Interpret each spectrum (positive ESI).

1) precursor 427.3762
101.059 <498> [C5H9O2+]  111.044 <1000> [C6H7O2+]  129.054 <691> [C6H9O3+]  132.961 <41>  147.064 <75> [C6H11O4+]  164.919 <44>  357.249 <39>  402.744 <39>  423.021 <45>
C26H51O4+; most likely C26H50O4 as [M+H]+. No structure assigned. Likely class: Fatty Acyls. Estimated probability 0.99. Eluted at 253 s.
Ranked candidates for C26H50O4 [M+H]+: bis(8-methylnonyl) hexanedioate, CC(C)CCCCCCCOC(=O)CCCCC(=O)OCCCCCCCC(C)C: 0.21; didecyl hexanedioate, CCCCCCCCCCOC(=O)CCCCC(=O)OCCCCCCCCCC: 0.08; bis(5-methyl-2-propan-2-ylhexyl) hexanedioate, CC(C)CCC(COC(=O)CCCCC(=O)OCC(CCC(C)C)C(C)C)C(C)C: 0.03; none of these: 0.68

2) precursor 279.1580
95.085 <1000> [C7H11+]  109.101 <603> [C8H13+]  121.101 <305> [C9H13+]  123.116 <460> [C9H15+]  135.116 <299> [C10H15+]  137.132 <321> [C10H17+]  149.023 <965> [C8H5O3+]  151.148 <221> [C11H19+]  223.074 <231>  261.219 <263>
C16H23O4+; most likely C16H22O4 as [M+H]+. No structure assigned. Likely class: Benzene and substituted derivatives. Estimated probability 0.95. Eluted at 518 s.
Ranked candidates for C16H22O4 [M+H]+: Dibutyl phthalate, CCCCOC(=O)c1ccccc1C(=O)OCCCC: 0.30; Diisobutyl phthalate, CC(C)COC(=O)c1ccccc1C(=O)OCC(C)C: 0.10; MEHP, CCCCC(CC)COC(=O)c1ccccc1C(=O)O: 0.04; none of these: 0.56

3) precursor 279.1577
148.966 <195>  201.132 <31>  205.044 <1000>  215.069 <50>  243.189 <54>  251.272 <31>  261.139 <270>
Composition C16H23O4+; not identified further. This scan alone may not settle the call. Some main peaks are unassigned, so the spectrum may be mixed. Eluted at 194 s.

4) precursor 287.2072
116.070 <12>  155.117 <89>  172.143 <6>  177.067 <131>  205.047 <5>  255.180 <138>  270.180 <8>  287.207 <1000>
Losses from the precursor: CH4O to 255.180. Small ions: 155.117 C8H15N2O+, 116.070 C5H10NO2+. No formula scored well. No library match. Eluted at 228 s.

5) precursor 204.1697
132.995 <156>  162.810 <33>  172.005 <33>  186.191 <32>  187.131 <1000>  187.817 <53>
Composition C9H22N3O2+; not identified further. This scan alone may not settle the call. Eluted at 411 s.

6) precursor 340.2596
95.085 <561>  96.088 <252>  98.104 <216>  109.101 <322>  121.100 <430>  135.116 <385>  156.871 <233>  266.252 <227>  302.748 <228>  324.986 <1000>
Small ions: 135.116 C10H15+, 121.100 C9H13+, 109.101 C8H13+, 95.085 C7H11+. No formula scored well. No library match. Eluted at 653 s.

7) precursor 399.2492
98.984 <116> [H4O4P+]  101.059 <77> [C5H9O2+]  101.096 <152> [C6H13O+]  111.044 <125> [C6H7O2+]  124.999 <65> [C2H6O4P+]  129.054 <118> [C6H9O3+]  143.010 <214> [C2H8O5P+]  199.072 <1000> [C6H16O5P+]  243.098 <34>  299.160 <188> [C12H28O6P+]
[M+H]+ of C18H39O7P; probably Tri(butoxyethyl)phosphate, CCCCOCCOP(=O)(OCCOCCCC)OCCOCCCC or a near isomer. Likely class: Organic phosphoric acids and derivatives. Estimated probability 0.89. Eluted at 308 s.
Ranked candidates for C18H39O7P [M+H]+: Tri(butoxyethyl)phosphate, CCCCOCCOP(=O)(OCCOCCCC)OCCOCCCC: 0.45; none of these: 0.55

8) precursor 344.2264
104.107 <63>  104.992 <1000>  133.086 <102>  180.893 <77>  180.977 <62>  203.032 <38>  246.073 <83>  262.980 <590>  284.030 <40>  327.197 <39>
Composition C14H34NO8+; not identified further. Some main peaks are unassigned, so the spectrum may be mixed. Eluted at 204 s.

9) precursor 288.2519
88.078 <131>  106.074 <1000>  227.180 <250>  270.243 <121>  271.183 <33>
Composition C16H34NO3+; not identified further. This scan alone may not settle the call. Some main peaks are unassigned, so the spectrum may be mixed. Eluted at 193 s.

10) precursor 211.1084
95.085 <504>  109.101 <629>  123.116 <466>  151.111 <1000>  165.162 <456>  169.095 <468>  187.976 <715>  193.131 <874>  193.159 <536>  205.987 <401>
Small ions: 123.116 C9H15+, 109.101 C8H13+, 95.085 C7H11+. No formula scored well. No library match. Eluted at 656 s.

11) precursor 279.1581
95.085 <176> [C7H11+]  109.101 <166> [C8H13+]  121.101 <118> [C9H13+]  135.117 <111> [C10H15+]  145.101 <117> [C11H13+]  149.023 <1000> [C8H5O3+]  201.046 <153>  219.055 <96>  235.055 <124>  261.220 <132>
C16H23O4+; most likely C16H22O4 as [M+H]+. No structure assigned. Likely class: Benzene and substituted derivatives. This scan alone may not settle the call. Estimated probability 0.90. Eluted at 390 s.
Ranked candidates for C16H22O4 [M+H]+: Dibutyl phthalate, CCCCOC(=O)c1ccccc1C(=O)OCCCC: 0.30; Diisobutyl phthalate, CC(C)COC(=O)c1ccccc1C(=O)OCC(C)C: 0.05; none of these: 0.65

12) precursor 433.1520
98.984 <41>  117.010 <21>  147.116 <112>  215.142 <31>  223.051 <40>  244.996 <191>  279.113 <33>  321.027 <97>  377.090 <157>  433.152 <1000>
Losses from the precursor: C4H8 to 377.090. Small ions: 147.116 C11H15+. Ranked ion formulas (unconfirmed): C19H31O7P2+ 0.20. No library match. Eluted at 433 s.

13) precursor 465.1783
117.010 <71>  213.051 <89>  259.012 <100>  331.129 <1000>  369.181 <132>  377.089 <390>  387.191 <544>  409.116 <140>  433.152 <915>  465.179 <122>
Losses from the precursor: CH4O to 433.152, C4H8 to 409.116. No formula scored well. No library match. Eluted at 427 s.

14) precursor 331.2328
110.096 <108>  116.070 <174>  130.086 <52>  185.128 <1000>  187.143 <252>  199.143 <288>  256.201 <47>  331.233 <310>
Ranked ion formulas (unconfirmed): C15H31N4O4+ 0.50. Top candidate: [M+H]+ of C15H30N4O4. Under C15H31N4O4+: fragments: 256.201 C13H26N3O2+, 199.143 C10H19N2O2+, 187.143 C9H19N2O2+, 185.128 C9H17N2O2+, 130.086 C6H12NO2+, 116.070 C5H10NO2+, 110.096 C7H12N+. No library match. Eluted at 224 s.

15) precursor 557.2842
98.984 <208> [H4O4P+]  129.054 <160> [C6H9O3+]  173.020 <325> [C3H10O6P+]  247.056 <251> [C6H16O8P+]  269.225 <249> [C20H29+]  293.225 <467> [C22H29+]  311.236 <959> [C22H31O+]  385.272 <1000> [C25H37O3+]  403.282 <291> [C25H39O4+]  557.285 <562> [C28H46O9P+ (precursor)]
Probably LPG 22:6, C28H45O9P, as [M+H]+. Estimated probability 0.85. Eluted at 185 s.

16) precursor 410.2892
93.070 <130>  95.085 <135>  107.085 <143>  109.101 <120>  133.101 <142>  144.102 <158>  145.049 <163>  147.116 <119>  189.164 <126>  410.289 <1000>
Small ions: 147.116 C11H15+, 144.102 C7H14NO2+, 133.101 C10H13+, 109.101 C8H13+, 107.085 C8H11+, 95.085 C7H11+, 93.070 C7H9+. No formula scored well. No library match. Eluted at 375 s.

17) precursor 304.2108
97.101 <44> [C7H13+]  103.039 <84> [C4H7O3+]  125.096 <150> [C8H13O+]  143.106 <47> [C8H15O2+]  144.101 <74> [C7H14NO2+]  145.049 <243> [C6H9O4+]  227.127 <157> [C12H19O4+ (loss of C3H11NO)]  233.058 <26>  245.137 <100> [C12H21O5+ (loss of C3H9N)]  304.210 <1000> [C15H30NO5+ (precursor)]
Tentatively the lipid CAR 8:0;O (C15H29NO5, [M+H]+). Estimated probability 0.64. Eluted at 229 s.

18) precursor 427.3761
101.059 <501> [C5H9O2+]  111.044 <1000> [C6H7O2+]  129.054 <606> [C6H9O3+]  147.064 <75> [C6H11O4+]  206.808 <34>  231.164 <34>  235.920 <36>  257.181 <39>  269.211 <61> [C16H29O3+]  302.297 <39>
C26H51O4+; most likely C26H50O4 as [M+H]+. No structure assigned. Likely class: Fatty Acyls. Estimated probability 0.99. Eluted at 383 s.
Ranked candidates for C26H50O4 [M+H]+: bis(8-methylnonyl) hexanedioate, CC(C)CCCCCCCOC(=O)CCCCC(=O)OCCCCCCCC(C)C: 0.21; didecyl hexanedioate, CCCCCCCCCCOC(=O)CCCCC(=O)OCCCCCCCCCC: 0.08; bis(5-methyl-2-propan-2-ylhexyl) hexanedioate, CC(C)CCC(COC(=O)CCCCC(=O)OCC(CCC(C)C)C(C)C)C(C)C: 0.03; none of these: 0.68

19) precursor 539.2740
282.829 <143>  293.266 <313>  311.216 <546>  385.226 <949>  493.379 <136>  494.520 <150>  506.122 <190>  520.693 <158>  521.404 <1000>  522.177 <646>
Best ion formula, uncertain: C28H44O8P+. Another ion of the same compound would help confirm this. Some main peaks are unassigned, so the spectrum may be mixed. Eluted at 188 s.

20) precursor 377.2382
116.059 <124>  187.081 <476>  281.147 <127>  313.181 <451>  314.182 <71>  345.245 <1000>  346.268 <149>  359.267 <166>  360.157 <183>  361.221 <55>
Best ion formula, uncertain: C16H33N4O6+. This scan alone may not settle the call. Some main peaks are unassigned, so the spectrum may be mixed. Eluted at 228 s.

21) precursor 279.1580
95.085 <1000> [C7H11+]  109.101 <720> [C8H13+]  123.116 <692> [C9H15+]  137.132 <638> [C10H17+]  149.023 <554> [C8H5O3+]  151.147 <303> [C11H19+]  173.131 <291> [C13H17+]  195.137 <266> [C12H19O2+ (loss of C4H4O2)]  209.152 <336> [C13H21O2+ (loss of C3H2O2)]  261.220 <306>
C16H23O4+; most likely C16H22O4 as [M+H]+. No structure assigned. Likely class: Benzene and substituted derivatives. Estimated probability 0.94. Eluted at 457 s.
Ranked candidates for C16H22O4 [M+H]+: Dibutyl phthalate, CCCCOC(=O)c1ccccc1C(=O)OCCCC: 0.30; Diisobutyl phthalate, CC(C)COC(=O)c1ccccc1C(=O)OCC(C)C: 0.10; MEHP, CCCCC(CC)COC(=O)c1ccccc1C(=O)O: 0.04; none of these: 0.56

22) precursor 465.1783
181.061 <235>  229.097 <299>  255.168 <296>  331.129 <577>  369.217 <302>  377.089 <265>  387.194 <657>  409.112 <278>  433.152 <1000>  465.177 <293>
Losses from the precursor: CH4O to 433.152. No formula scored well. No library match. Eluted at 492 s.

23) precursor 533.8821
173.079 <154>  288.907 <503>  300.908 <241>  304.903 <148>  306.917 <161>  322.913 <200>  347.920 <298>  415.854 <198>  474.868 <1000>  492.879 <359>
Reads as inorganic or metal-containing ion. Estimated probability 0.80. Eluted at 339 s.

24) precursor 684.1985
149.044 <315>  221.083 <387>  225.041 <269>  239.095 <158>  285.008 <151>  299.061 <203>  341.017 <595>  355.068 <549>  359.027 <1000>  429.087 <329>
Reads as siloxane background ion. Estimated probability 0.95. Eluted at 246 s.

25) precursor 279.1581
95.085 <108> [C7H11+]  109.101 <91> [C8H13+]  119.085 <117> [C9H11+]  121.100 <109> [C9H13+]  135.117 <95> [C10H15+]  149.023 <1000> [C8H5O3+]  161.132 <90> [C12H17+]  201.044 <123>  235.055 <137>  261.216 <90>
C16H23O4+; most likely C16H22O4 as [M+H]+. No structure assigned. Likely class: Benzene and substituted derivatives. Estimated probability 0.85. Eluted at 262 s.
Ranked candidates for C16H22O4 [M+H]+: Dibutyl phthalate, CCCCOC(=O)c1ccccc1C(=O)OCCCC: 0.09; Diisobutyl phthalate, CC(C)COC(=O)c1ccccc1C(=O)OCC(C)C: 0.03; none of these: 0.88

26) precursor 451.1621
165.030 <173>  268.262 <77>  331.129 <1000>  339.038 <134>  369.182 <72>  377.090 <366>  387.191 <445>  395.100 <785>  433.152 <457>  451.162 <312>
Losses from the precursor: H2O to 433.152, C4H8 to 395.100. Ranked ion formulas (unconfirmed): C24H29NaO5P+ 0.11. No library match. Eluted at 581 s.

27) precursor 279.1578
95.085 <141> [C7H11+]  109.100 <132> [C8H13+]  121.100 <89> [C9H13+]  123.079 <56>  123.117 <52> [C9H15+]  135.116 <71> [C10H15+]  137.132 <54> [C10H17+]  149.022 <1000> [C8H5O3+]  201.045 <64>  261.219 <197>
C16H23O4+; most likely C16H22O4 as [M+H]+. No structure assigned. Estimated probability 0.96. Eluted at 657 s.
Ranked candidates for C16H22O4 [M+H]+: Dibutyl phthalate, CCCCOC(=O)c1ccccc1C(=O)OCCCC: 0.20; Diisobutyl phthalate, CC(C)COC(=O)c1ccccc1C(=O)OCC(C)C: 0.11; MEHP, CCCCC(CC)COC(=O)c1ccccc1C(=O)O: 0.06; Octyl hydrogen phthalate, CCCCCCCCOC(=O)c1ccccc1C(=O)O: 0.04; none of these: 0.59

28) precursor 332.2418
103.039 <73> [C4H7O3+]  145.049 <349> [C6H9O4+]  146.052 <115>  153.127 <128> [C10H17O+]  154.130 <95>  255.158 <131> [C14H23O4+ (loss of C3H11NO)]  256.161 <195>  273.169 <64> [C14H25O5+ (loss of C3H9N)]  274.172 <149>  332.242 <1000> [C17H34NO5+ (precursor)]
Tentatively the lipid CAR 10:0;O (C17H33NO5, [M+H]+). Estimated probability 0.58. Eluted at 251 s.

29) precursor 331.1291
98.984 <69> [H4O4P+]  101.059 <73> [C5H9O2+]  175.015 <1000> [C6H8O4P+]  227.045 <79> [C10H12O4P+]  231.077 <159> [C10H16O4P+]  275.066 <151> [C11H16O6P+ (loss of C4H8)]  331.129 <386> [C15H24O6P+ (precursor)]
Best ion formula, uncertain: C15H24O6P+. Estimated probability 0.50. Eluted at 455 s.
Ranked candidates for C15H23O6P [M+H]+: CCCCOP(=O)(OCC1(CO)COC1)Oc1ccccc1 (in silico): 0.15; none of these: 0.85

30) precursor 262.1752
116.070 <1000> [C5H10NO2+]  130.086 <214> [C6H12NO2+]  155.117 <48> [C8H15N2O+]  187.143 <32>  198.123 <426> [C9H16N3O2+ (loss of C2H8O2)]  230.149 <506> [C10H20N3O3+ (loss of CH4O)]  245.148 <93> [C11H21N2O4+ (loss of NH3)]  262.175 <931> [C11H24N3O4+ (precursor)]
C11H24N3O4+; most likely C11H23N3O4 as [M+H]+. No structure assigned. Estimated probability 0.88. Eluted at 211 s.
Ranked candidates for C11H23N3O4 [M+H]+: COC(=O)NCCCCNCCCNC(=O)OC (in silico): 0.22; none of these: 0.78

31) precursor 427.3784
101.059 <474> [C5H9O2+]  111.044 <1000> [C6H7O2+]  129.054 <657> [C6H9O3+]  147.065 <52> [C6H11O4+]  200.038 <50>  226.763 <44>  272.152 <39>  277.023 <126>  278.025 <88>  320.769 <43>
C26H51O4+; most likely C26H50O4 as [M+H]+. No structure assigned. Likely class: Fatty Acyls. Estimated probability 0.98. Eluted at 318 s.
Ranked candidates for C26H50O4 [M+H]+: bis(8-methylnonyl) hexanedioate, CC(C)CCCCCCCOC(=O)CCCCC(=O)OCCCCCCCC(C)C: 0.21; didecyl hexanedioate, CCCCCCCCCCOC(=O)CCCCC(=O)OCCCCCCCCCC: 0.08; bis(5-methyl-2-propan-2-ylhexyl) hexanedioate, CC(C)CCC(COC(=O)CCCCC(=O)OCC(CCC(C)C)C(C)C)C(C)C: 0.03; none of these: 0.68

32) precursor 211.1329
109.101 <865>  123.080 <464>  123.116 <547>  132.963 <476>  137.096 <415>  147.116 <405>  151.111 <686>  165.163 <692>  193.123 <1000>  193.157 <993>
Losses from the precursor: H2O to 193.123. Small ions: 151.111 C10H15O+, 147.116 C11H15+, 137.096 C9H13O+, 123.116 C9H15+, 123.080 C8H11O+, 109.101 C8H13+. No formula scored well. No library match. Eluted at 319 s.

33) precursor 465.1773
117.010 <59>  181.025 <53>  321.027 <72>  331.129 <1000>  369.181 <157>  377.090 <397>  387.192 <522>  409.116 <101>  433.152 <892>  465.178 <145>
Losses from the precursor: CH4O to 433.152, C4H8 to 409.116. Ranked ion formulas (unconfirmed): C20H35O8P2+ 0.65. Top candidate: [M+H]+ of C20H34O8P2. Under C20H35O8P2+: main product ions: 433.152 C19H31O7P2+, 409.116 C16H27O8P2+, 377.090 C15H23O7P2+, 369.181 C19H30O5P+, 321.027 C11H15O7P2+, 181.025 C5H10O5P+. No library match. Eluted at 746 s.

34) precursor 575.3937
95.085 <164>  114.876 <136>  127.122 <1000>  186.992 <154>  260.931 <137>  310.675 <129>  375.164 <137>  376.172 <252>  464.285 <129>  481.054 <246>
Small ions: 127.122 C7H15N2+, 95.085 C7H11+. No formula scored well. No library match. Eluted at 725 s.

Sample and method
Species: Mus musculus
Mass spectrometer: LTQ Orbitrap Velos Pro
Study design: Lipidomics of mouse lung after infection with wild-type or mutant H7N9 influenza virus, compared with mock inoculation. Lungs were collected at 1, 2, 4 and 7 days after infection with about 5 biological replicates per group.
Method: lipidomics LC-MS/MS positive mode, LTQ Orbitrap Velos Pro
Material: lung
Time: 7 days
Treatment: mock inoculation (PBS)
Title: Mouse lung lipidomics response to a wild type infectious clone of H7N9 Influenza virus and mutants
Keywords: omics, lipidomics, H7N9
